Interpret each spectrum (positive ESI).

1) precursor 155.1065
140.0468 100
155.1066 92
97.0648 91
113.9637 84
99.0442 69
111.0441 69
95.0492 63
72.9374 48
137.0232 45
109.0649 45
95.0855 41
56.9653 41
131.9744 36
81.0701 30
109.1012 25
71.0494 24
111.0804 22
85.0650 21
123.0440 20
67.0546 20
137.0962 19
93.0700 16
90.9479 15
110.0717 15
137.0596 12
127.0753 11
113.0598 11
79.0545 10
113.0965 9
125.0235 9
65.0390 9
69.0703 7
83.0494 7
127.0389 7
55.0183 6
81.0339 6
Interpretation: Ion C9H15O2+, likely [M+H]+ of C9H14O2; structure open. Estimated probability 0.83. Eluted at 0.8 min.
Peak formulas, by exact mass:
- 55.0183: C3H3O+
- 65.0390: C5H5+
- 67.0546: C5H7+
- 69.0703: C5H9+
- 71.0494: C4H7O+
- 79.0545: C6H7+
- 81.0339: C5H5O+
- 81.0701: C6H9+
- 83.0494: C5H7O+
- 85.0650: C5H9O+
- 93.0700: C7H9+
- 95.0492: C6H7O+
- 95.0855: C7H11+
- 97.0648: C6H9O+
- 99.0442: C5H7O2+
- 109.0649: C7H9O+
- 109.1012: C8H13+
- 111.0441: C6H7O2+
- 111.0804: C7H11O+
- 113.0598: C6H9O2+
- 113.0965: C7H13O+
- 127.0753: C7H11O2+
- 137.0962: C9H13O+
- 155.1066: C9H15O2+ (precursor)

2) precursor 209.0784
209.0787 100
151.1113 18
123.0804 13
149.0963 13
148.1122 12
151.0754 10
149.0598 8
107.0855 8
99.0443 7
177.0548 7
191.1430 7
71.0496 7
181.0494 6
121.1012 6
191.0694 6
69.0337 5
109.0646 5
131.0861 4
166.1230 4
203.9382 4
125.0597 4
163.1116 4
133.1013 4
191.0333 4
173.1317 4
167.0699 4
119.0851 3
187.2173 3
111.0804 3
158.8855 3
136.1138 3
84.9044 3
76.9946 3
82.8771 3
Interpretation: Ion formula probably C9H14NaO4+. Eluted at 0.9 min.

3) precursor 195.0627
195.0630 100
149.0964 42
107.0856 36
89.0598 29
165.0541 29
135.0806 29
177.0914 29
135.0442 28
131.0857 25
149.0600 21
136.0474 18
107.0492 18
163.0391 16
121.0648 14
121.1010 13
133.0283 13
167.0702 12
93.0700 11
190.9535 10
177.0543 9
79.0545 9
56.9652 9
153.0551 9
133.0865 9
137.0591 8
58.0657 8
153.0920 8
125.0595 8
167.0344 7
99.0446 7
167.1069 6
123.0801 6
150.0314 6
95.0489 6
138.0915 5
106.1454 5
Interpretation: Ion formula probably C8H12NaO4+. This scan alone may not settle the call. Eluted at 0.9 min.

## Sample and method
Organism or sample type: Homo sapiens
Mass spectrometer: Q Exactive
Study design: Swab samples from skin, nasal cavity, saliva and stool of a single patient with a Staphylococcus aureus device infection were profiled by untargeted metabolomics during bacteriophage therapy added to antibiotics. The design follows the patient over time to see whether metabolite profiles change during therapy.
Sample metadata: extract: ethanol-water (1:1); time: day 2; material: skin swab; treatment: bacteriophage therapy with antibiotics; method: C18 reverse phase, positive ESI, Q Exactive; clinical group: Staphylococcus aureus device infection
Data set: Bacteriophage
Tags: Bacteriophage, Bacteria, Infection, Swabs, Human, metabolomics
